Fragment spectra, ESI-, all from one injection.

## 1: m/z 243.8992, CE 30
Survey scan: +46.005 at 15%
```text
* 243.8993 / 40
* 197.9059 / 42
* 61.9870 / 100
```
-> Reads as inorganic or metal-containing ion. This scan alone may not settle the call. Retention 14.3 min.

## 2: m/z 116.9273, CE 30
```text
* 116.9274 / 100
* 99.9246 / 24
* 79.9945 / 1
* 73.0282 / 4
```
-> Reads as inorganic or metal-containing ion. This scan alone may not settle the call. Retention 14.3 min.

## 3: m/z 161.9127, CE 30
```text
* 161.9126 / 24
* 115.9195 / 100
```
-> Reads as inorganic or metal-containing ion. This scan alone may not settle the call. Retention 14.3 min.

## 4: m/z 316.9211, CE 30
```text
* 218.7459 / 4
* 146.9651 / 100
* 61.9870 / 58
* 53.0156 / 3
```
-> Reads as inorganic or metal-containing ion. Retention 14.3 min.

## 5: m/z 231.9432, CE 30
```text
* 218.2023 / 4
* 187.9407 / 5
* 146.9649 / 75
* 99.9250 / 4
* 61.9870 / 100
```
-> Reads as inorganic or metal-containing ion. Retention 14.4 min.

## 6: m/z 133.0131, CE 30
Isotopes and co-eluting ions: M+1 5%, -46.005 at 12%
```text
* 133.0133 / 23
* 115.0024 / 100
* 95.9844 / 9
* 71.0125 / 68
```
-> The ion is C4H5O5-. This scan alone may not settle the call. Retention 14.4 min.
Annotated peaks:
- 71.0125 C3H3O2- (loss of CH2O3)
- 115.0024 C4H3O4- (loss of H2O)
- 133.0133 precursor

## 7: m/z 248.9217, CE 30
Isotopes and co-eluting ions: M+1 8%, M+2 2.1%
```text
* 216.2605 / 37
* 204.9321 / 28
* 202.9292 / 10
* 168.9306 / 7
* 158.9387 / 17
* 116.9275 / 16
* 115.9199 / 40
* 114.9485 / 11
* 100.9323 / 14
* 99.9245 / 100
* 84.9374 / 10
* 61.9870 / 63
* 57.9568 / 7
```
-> Reads as inorganic or metal-containing ion. Retention 14.4 min.

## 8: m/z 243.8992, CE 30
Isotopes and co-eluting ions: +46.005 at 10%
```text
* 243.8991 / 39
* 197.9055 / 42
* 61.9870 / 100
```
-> Reads as inorganic or metal-containing ion. This scan alone may not settle the call. Retention 14.4 min.

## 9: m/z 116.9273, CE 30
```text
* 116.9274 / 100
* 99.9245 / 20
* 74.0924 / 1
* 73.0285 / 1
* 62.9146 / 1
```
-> Reads as inorganic or metal-containing ion. Retention 14.4 min.

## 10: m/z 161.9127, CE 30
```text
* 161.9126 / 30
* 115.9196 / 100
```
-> Reads as inorganic or metal-containing ion. This scan alone may not settle the call. Retention 14.4 min.

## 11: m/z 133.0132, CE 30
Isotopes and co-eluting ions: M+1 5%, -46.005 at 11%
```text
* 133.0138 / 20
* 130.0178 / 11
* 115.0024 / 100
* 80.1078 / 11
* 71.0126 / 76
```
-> The ion is C4H5O5-. This scan alone may not settle the call. Retention 14.4 min.
Annotated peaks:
- 71.0126 C3H3O2- (loss of CH2O3)
- 115.0024 C4H3O4- (loss of H2O)
- 133.0138 precursor

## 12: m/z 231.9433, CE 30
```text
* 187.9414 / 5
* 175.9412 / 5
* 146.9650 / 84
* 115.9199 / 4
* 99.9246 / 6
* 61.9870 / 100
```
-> Reads as inorganic or metal-containing ion. Retention 14.4 min.

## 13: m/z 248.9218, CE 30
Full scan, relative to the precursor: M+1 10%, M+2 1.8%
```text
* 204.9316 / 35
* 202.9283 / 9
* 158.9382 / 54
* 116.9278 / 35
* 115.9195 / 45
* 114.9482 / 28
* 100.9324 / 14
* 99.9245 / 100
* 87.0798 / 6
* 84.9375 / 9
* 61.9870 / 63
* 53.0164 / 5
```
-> Reads as inorganic or metal-containing ion. Retention 14.4 min.

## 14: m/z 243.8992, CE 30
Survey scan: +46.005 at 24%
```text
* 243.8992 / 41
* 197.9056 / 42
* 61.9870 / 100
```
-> Reads as inorganic or metal-containing ion. This scan alone may not settle the call. Retention 14.4 min.

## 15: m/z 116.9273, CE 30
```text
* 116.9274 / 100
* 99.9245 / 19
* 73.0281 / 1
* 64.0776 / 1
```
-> Reads as inorganic or metal-containing ion. This scan alone may not settle the call. Retention 14.4 min.

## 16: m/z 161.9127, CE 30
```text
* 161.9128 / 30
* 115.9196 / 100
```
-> Reads as inorganic or metal-containing ion. This scan alone may not settle the call. Retention 14.5 min.

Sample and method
Species: Arabidopsis thaliana
Instrument: Thermo Q Exactive HF hybrid Orbitrap
Material: plant tissue
Method: HILIC amide, negative mode
Project: Arabidopsis Nit1 knockout metabolomics
